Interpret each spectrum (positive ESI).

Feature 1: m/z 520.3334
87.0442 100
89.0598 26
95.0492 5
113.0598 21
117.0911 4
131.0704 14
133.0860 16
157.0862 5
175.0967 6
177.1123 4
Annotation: [M+NH4]+ of C22H46O12, probably undecaethylene glycol, OCCOCCOCCOCCOCCOCCOCCOCCOCCOCCOCCO. Class: Organooxygen compounds. Confidence 0.71. Retention 294 s.
Chance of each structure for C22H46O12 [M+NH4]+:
- undecaethylene glycol, OCCOCCOCCOCCOCCOCCOCCOCCOCCOCCOCCO: 0.71
- something else: 0.29
Fragment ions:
- 87.0442: C4H7O2+
- 89.0598: C4H9O2+
- 95.0492: C6H7O+
- 113.0598: C6H9O2+
- 131.0704: C6H11O3+
- 157.0862: C8H13O3+
- 175.0967: C8H15O4+

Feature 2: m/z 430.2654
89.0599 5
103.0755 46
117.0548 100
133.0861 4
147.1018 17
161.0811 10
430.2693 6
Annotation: [M+NH4]+ of C18H36O10; best candidate, uncertain: COCCOCCOCCOCCOCCOCCOCCOCC(=O)OC. Class: Carboxylic acids and derivatives. Confidence 0.68. Retention 304 s.
Chance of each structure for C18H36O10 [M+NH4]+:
- COCCOCCOCCOCCOCCOCCOCCOCC(=O)OC: 0.68
- COCCOCCOCCOCCOCCOCCOCCOCCC(=O)O: 0.05
- something else: 0.27
Fragment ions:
- 89.0599: C4H9O2+
- 103.0755: C5H11O2+
- 117.0548: C5H9O3+
- 147.1018: C7H15O3+
- 161.0811: C7H13O4+
- 430.2693: C18H40NO10+ precursor

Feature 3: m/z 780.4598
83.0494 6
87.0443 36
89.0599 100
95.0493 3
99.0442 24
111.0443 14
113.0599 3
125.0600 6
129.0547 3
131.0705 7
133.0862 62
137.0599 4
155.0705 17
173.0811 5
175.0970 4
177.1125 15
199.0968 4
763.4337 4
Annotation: Low-mass fragments fit 155.0705 C8H11O3+, 131.0705 C6H11O3+, 125.0600 C7H9O2+, 111.0443 C6H7O2+, 99.0442 C5H7O2+, 89.0599 C4H9O2+, 87.0443 C4H7O2+, 83.0494 C5H7O+. Commonly read as 89.0599 (polyethylene glycol unit), though other structures fit. Retention 297 s.

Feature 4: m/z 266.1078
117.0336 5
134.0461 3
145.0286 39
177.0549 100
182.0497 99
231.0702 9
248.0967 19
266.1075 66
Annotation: Reads as calcium adduct ion (CaC9H23N2O2Cl+). Confidence 0.55. Retention 285 s.

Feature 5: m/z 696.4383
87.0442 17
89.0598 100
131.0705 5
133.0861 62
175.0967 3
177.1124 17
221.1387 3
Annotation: [M+NH4]+ of C30H62O16, probably HO-PEG15-OH, OCCOCCOCCOCCOCCOCCOCCOCCOCCOCCOCCOCCOCCOCCOCCO. Class: Organooxygen compounds. Confidence 0.89. Retention 292 s.
Chance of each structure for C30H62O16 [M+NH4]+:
- HO-PEG15-OH, OCCOCCOCCOCCOCCOCCOCCOCCOCCOCCOCCOCCOCCOCCOCCO: 0.89
- something else: 0.11
Fragment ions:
- 87.0442: C4H7O2+
- 89.0598: C4H9O2+
- 131.0705: C6H11O3+
- 177.1124: C8H17O4+

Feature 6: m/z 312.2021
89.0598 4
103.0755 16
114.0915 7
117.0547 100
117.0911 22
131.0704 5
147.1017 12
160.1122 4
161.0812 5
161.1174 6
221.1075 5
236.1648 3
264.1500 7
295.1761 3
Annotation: Tentatively CCOC(=O)COCCOCCOCCOCCOC or a related isomer (C13H26O7, [M+NH4]+). Class: Carboxylic acids and derivatives. Confidence 0.51. Retention 298 s.
Chance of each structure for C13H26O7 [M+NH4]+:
- CCOCCOCCOCCOCCOCC(=O)OC: 0.23
- CCOC(=O)COCCOCCOCCOCCOC: 0.06
- something else: 0.71
Fragment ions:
- 89.0598: C4H9O2+
- 103.0755: C5H11O2+
- 117.0547: C5H9O3+
- 117.0911: C6H13O2+
- 131.0704: C6H11O3+
- 147.1017: C7H15O3+
- 161.0812: C7H13O4+
- 161.1174: C8H17O3+

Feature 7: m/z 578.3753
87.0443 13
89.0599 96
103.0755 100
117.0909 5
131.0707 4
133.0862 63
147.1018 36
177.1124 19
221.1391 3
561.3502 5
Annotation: [M+NH4]+ of C25H52O13, probably COCCOCCOCCOCCOCCOCCOCCOCCOCCOCCOCCOCCO. Class: Organooxygen compounds. Confidence 0.70. Retention 298 s.
Chance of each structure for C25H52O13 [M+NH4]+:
- COCCOCCOCCOCCOCCOCCOCCOCCOCCOCCOCCOCCO: 0.70
- something else: 0.30
Fragment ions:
- 87.0443: C4H7O2+
- 89.0599: C4H9O2+
- 103.0755: C5H11O2+
- 117.0909: C6H13O2+
- 147.1018: C7H15O3+
- 177.1124: C8H17O4+
- 561.3502: C25H53O13+

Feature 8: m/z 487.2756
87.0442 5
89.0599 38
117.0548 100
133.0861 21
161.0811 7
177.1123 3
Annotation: [M+H]+ of C21H42O12; best candidate, uncertain: COC(=O)COCCOCCOCCOCCOCCOCCOCCOCCOCCO. Class: Carboxylic acids and derivatives. Confidence 0.63. Retention 286 s.
Chance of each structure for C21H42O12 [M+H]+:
- COC(=O)COCCOCCOCCOCCOCCOCCOCCOCCOCCO: 0.63
- O=C(O)CCOCCOCCOCCOCCOCCOCCOCCOCCOCCO: 0.07
- something else: 0.30
Fragment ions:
- 87.0442: C4H7O2+
- 89.0599: C4H9O2+
- 117.0548: C5H9O3+
- 161.0811: C7H13O4+

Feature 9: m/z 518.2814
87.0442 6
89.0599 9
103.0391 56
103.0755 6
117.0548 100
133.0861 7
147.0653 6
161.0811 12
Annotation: [M+NH4]+ of C21H40O13; best candidate, uncertain: COC(=O)COCCOCCOCCOCCOCCOCCOCCOCCOCC(=O)O. Class: Carboxylic acids and derivatives. Confidence 0.67. Retention 293 s.
Chance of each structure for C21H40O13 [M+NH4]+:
- COC(=O)COCCOCCOCCOCCOCCOCCOCCOCCOCC(=O)O: 0.67
- something else: 0.33
Fragment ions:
- 87.0442: C4H7O2+
- 89.0599: C4H9O2+
- 103.0391: C4H7O3+
- 103.0755: C5H11O2+
- 117.0548: C5H9O3+
- 147.0653: C6H11O4+
- 161.0811: C7H13O4+

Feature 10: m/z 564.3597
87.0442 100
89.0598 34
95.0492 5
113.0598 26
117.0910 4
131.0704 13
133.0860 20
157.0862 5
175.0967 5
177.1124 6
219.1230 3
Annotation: [M+NH4]+ of C24H50O13, probably dodecaethylene glycol, OCCOCCOCCOCCOCCOCCOCCOCCOCCOCCOCCOCCO. Class: Organooxygen compounds. Confidence 0.86. Retention 304 s.
Chance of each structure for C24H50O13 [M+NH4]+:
- dodecaethylene glycol, OCCOCCOCCOCCOCCOCCOCCOCCOCCOCCOCCOCCO: 0.86
- something else: 0.14
Fragment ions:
- 87.0442: C4H7O2+
- 89.0598: C4H9O2+
- 95.0492: C6H7O+
- 113.0598: C6H9O2+
- 117.0910: C6H13O2+
- 131.0704: C6H11O3+
- 157.0862: C8H13O3+
- 175.0967: C8H15O4+
- 177.1124: C8H17O4+

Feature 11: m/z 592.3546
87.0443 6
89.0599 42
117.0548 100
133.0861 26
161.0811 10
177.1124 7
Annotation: [M+NH4]+ of C25H50O14, probably COC(=O)COCCOCCOCCOCCOCCOCCOCCOCCOCCOCCOCCO. Class: Carboxylic acids and derivatives. Confidence 0.74. Retention 305 s.
Chance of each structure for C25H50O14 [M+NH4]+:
- COC(=O)COCCOCCOCCOCCOCCOCCOCCOCCOCCOCCOCCO: 0.74
- something else: 0.26
Fragment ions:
- 87.0443: C4H7O2+
- 89.0599: C4H9O2+
- 117.0548: C5H9O3+
- 161.0811: C7H13O4+
- 177.1124: C8H17O4+

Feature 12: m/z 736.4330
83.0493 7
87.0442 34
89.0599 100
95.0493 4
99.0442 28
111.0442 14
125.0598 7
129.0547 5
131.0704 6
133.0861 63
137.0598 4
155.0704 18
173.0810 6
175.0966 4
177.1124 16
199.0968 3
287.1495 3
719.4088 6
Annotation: Ion C32H66NO17+, likely [M+NH4]+ of C32H62O17; structure open. Confidence 0.87. Retention 290 s.
Chance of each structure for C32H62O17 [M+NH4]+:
- OCCOCCOCCOCCOCCOCCOCCOC1COC2C(OCCOCCOCCOCCOCCOCCO)COC12 (in silico): 0.12
- something else: 0.88
Fragment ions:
- 83.0493: C5H7O+
- 87.0442: C4H7O2+
- 89.0599: C4H9O2+
- 99.0442: C5H7O2+
- 111.0442: C6H7O2+
- 125.0598: C7H9O2+
- 129.0547: C6H9O3+
- 131.0704: C6H11O3+
- 137.0598: C8H9O2+
- 155.0704: C8H11O3+
- 173.0810: C8H13O4+
- 177.1124: C8H17O4+
- 719.4088: C32H63O17+

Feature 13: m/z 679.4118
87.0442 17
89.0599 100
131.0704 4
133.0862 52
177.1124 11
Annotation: [M+H]+ of C30H62O16, probably HO-PEG15-OH, OCCOCCOCCOCCOCCOCCOCCOCCOCCOCCOCCOCCOCCOCCOCCO. Class: Organooxygen compounds. Confidence 0.86. Retention 293 s.
Chance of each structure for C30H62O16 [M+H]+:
- HO-PEG15-OH, OCCOCCOCCOCCOCCOCCOCCOCCOCCOCCOCCOCCOCCOCCOCCO: 0.86
- something else: 0.14
Fragment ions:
- 87.0442: C4H7O2+
- 89.0599: C4H9O2+
- 177.1124: C8H17O4+

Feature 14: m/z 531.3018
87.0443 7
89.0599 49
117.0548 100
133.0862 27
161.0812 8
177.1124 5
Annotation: [M+H]+ of C23H46O13; best candidate, uncertain: COC(=O)COCCOCCOCCOCCOCCOCCOCCOCCOCCOCCO. Class: Carboxylic acids and derivatives. Confidence 0.68. Retention 297 s.
Chance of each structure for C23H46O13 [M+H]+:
- COC(=O)COCCOCCOCCOCCOCCOCCOCCOCCOCCOCCO: 0.68
- O=C(O)CCOCCOCCOCCOCCOCCOCCOCCOCCOCCOCCO: 0.03
- something else: 0.29
Fragment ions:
- 87.0443: C4H7O2+
- 89.0599: C4H9O2+
- 117.0548: C5H9O3+
- 161.0812: C7H13O4+
- 177.1124: C8H17O4+

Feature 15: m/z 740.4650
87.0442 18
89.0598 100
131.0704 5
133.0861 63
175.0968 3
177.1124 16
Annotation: [M+NH4]+ of C32H66O17, probably HO-PEG16-OH, OCCOCCOCCOCCOCCOCCOCCOCCOCCOCCOCCOCCOCCOCCOCCOCCO. Class: Organooxygen compounds. Confidence 0.84. Retention 299 s.
Chance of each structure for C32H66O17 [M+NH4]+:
- HO-PEG16-OH, OCCOCCOCCOCCOCCOCCOCCOCCOCCOCCOCCOCCOCCOCCOCCOCCO: 0.84
- something else: 0.16
Fragment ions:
- 87.0442: C4H7O2+
- 89.0598: C4H9O2+
- 131.0704: C6H11O3+
- 177.1124: C8H17O4+

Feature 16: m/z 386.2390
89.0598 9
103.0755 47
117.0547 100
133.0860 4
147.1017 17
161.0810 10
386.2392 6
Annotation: [M+NH4]+ of C16H32O9; best candidate, uncertain: COCCOCCOCCOCCOCCOCCOCC(=O)OC. Class: Carboxylic acids and derivatives. Confidence 0.68. Retention 290 s.
Chance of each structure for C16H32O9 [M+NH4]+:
- COCCOCCOCCOCCOCCOCCOCC(=O)OC: 0.68
- COCCOCCOCCOCCOCCOCCOCCC(=O)O: 0.03
- something else: 0.29
Fragment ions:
- 89.0598: C4H9O2+
- 103.0755: C5H11O2+
- 117.0547: C5H9O3+
- 147.1017: C7H15O3+
- 161.0810: C7H13O4+
- 386.2392: C16H36NO9+ precursor

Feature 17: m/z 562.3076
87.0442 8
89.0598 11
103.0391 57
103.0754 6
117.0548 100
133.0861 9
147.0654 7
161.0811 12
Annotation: [M+NH4]+ of C23H44O14; best candidate, uncertain: COC(=O)COCCOCCOCCOCCOCCOCCOCCOCCOCCOCC(=O)O. Class: Carboxylic acids and derivatives. Confidence 0.63. Retention 304 s.
Chance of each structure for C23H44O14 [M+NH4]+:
- COC(=O)COCCOCCOCCOCCOCCOCCOCCOCCOCCOCC(=O)O: 0.63
- something else: 0.37
Fragment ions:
- 87.0442: C4H7O2+
- 89.0598: C4H9O2+
- 103.0391: C4H7O3+
- 103.0754: C5H11O2+
- 117.0548: C5H9O3+
- 147.0654: C6H11O4+
- 161.0811: C7H13O4+

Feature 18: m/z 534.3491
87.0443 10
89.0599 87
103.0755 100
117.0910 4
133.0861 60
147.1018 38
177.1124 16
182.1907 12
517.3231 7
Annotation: [M+NH4]+ of C23H48O12, probably COCCOCCOCCOCCOCCOCCOCCOCCOCCOCCOCCO. Class: Organooxygen compounds. Confidence 0.77. Retention 289 s.
Chance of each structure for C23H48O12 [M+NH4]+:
- COCCOCCOCCOCCOCCOCCOCCOCCOCCOCCOCCO: 0.77
- something else: 0.23
Fragment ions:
- 87.0443: C4H7O2+
- 89.0599: C4H9O2+
- 103.0755: C5H11O2+
- 147.1018: C7H15O3+
- 177.1124: C8H17O4+
- 182.1907: C12H24N+
- 517.3231: C23H49O12+

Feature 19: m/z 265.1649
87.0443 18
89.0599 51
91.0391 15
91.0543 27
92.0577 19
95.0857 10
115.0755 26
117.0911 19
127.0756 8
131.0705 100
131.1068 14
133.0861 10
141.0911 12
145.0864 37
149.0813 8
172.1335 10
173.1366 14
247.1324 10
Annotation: Ion C12H25O6+, likely [M+H]+ of C12H24O6; structure open. Confidence 0.86. Retention 297 s.
Chance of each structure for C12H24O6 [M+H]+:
- 18-Crown-6, C1COCCOCCOCCOCCOCCO1: 0.18
- something else: 0.82
Fragment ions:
- 87.0443: C4H7O2+
- 89.0599: C4H9O2+
- 91.0391: C3H7O3+
- 91.0543: C7H7+
- 95.0857: C7H11+
- 115.0755: C6H11O2+
- 117.0911: C6H13O2+
- 127.0756: C7H11O2+
- 131.0705: C6H11O3+
- 131.1068: C7H15O2+
- 141.0911: C8H13O2+
- 145.0864: C7H13O3+
- 149.0813: C6H13O4+

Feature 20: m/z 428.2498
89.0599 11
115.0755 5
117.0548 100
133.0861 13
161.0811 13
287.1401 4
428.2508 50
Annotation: Ion formula probably C18H38NO10+. A better scan would help confirm this. Confidence 0.74. Retention 300 s.
Fragment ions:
- 89.0599: C4H9O2+
- 115.0755: C6H11O2+
- 117.0548: C5H9O3+
- 161.0811: C7H13O4+
- 428.2508: C18H38NO10+ precursor

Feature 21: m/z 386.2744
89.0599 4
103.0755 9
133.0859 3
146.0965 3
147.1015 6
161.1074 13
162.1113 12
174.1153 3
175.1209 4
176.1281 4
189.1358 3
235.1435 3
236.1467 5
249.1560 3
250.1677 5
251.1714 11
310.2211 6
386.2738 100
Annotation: Ion formula probably C17H40NO8+. A better scan would help confirm this. Retention 302 s.

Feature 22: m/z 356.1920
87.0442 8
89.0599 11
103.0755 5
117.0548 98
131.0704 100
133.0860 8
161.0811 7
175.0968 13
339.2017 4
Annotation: Tentatively COC(=O)COCCOCCOCCOCCOCC(=O)OC or a related isomer (C14H26O9, [M+NH4]+). A better scan would help confirm this. Confidence 0.50. Retention 288 s.
Chance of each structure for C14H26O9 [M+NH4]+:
- COC(=O)COCCOCCOCCOCCOCC(=O)OC: 0.07
- O=C(O)CCOCCOCCOCCOCCOCCC(=O)O: 0.04
- something else: 0.89
Fragment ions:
- 87.0442: C4H7O2+
- 89.0599: C4H9O2+
- 103.0755: C5H11O2+
- 117.0548: C5H9O3+
- 131.0704: C6H11O3+
- 161.0811: C7H13O4+
- 175.0968: C8H15O4+

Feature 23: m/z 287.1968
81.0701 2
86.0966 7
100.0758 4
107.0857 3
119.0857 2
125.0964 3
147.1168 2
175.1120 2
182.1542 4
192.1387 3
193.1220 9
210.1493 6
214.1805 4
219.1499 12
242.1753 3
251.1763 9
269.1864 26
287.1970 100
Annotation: Ion formula probably C14H27N2O4+. Confidence 0.82. Retention 298 s.
Fragment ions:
- 81.0701: C6H9+
- 86.0966: C5H12N+
- 100.0758: C5H10NO+
- 107.0857: C8H11+
- 119.0857: C9H11+
- 125.0964: C8H13O+
- 147.1168: C11H15+
- 175.1120: C12H15O+
- 182.1542: C11H20NO+
- 192.1387: C12H18NO+
- 193.1220: C12H17O2+
- 210.1493: C12H20NO2+
- 214.1805: C12H24NO2+
- 219.1499: C13H19N2O+
- 242.1753: C13H24NO3+
- 251.1763: C14H23N2O2+
- 269.1864: C14H25N2O3+
- 287.1970: C14H27N2O4+ precursor

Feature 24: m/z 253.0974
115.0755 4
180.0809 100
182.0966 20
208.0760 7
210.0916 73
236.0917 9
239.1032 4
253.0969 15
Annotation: [M+H]+ of C15H12N2O2; best candidate, uncertain: Oxcarbazepine, NC(=O)N1c2ccccc2CC(=O)c2ccccc21. Class: Benzazepines. Confidence 0.59. Retention 291 s.
Chance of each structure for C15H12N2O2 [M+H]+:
- Oxcarbazepine, NC(=O)N1c2ccccc2CC(=O)c2ccccc21: 0.59
- Carbamazepine-10,11-epoxide, NC(=O)N1c2ccccc2C2OC2c2ccccc21: 0.19
- something else: 0.22
Fragment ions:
- 180.0809: C13H10N+
- 182.0966: C13H12N+
- 208.0760: C14H10NO+
- 210.0916: C14H12NO+
- 253.0969: C15H13N2O2+ precursor

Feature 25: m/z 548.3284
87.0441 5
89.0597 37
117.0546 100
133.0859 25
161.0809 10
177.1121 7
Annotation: [M+NH4]+ of C23H46O13, probably COC(=O)COCCOCCOCCOCCOCCOCCOCCOCCOCCOCCO. Class: Carboxylic acids and derivatives. Confidence 0.73. Retention 294 s.
Chance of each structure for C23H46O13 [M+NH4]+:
- COC(=O)COCCOCCOCCOCCOCCOCCOCCOCCOCCOCCO: 0.73
- O=C(O)CCOCCOCCOCCOCCOCCOCCOCCOCCOCCOCCO: 0.04
- something else: 0.23
Fragment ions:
- 87.0441: C4H7O2+
- 89.0597: C4H9O2+
- 117.0546: C5H9O3+
- 161.0809: C7H13O4+
- 177.1121: C8H17O4+

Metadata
Source given for the study: environmental samples
Acquired on: Q Exactive
Material: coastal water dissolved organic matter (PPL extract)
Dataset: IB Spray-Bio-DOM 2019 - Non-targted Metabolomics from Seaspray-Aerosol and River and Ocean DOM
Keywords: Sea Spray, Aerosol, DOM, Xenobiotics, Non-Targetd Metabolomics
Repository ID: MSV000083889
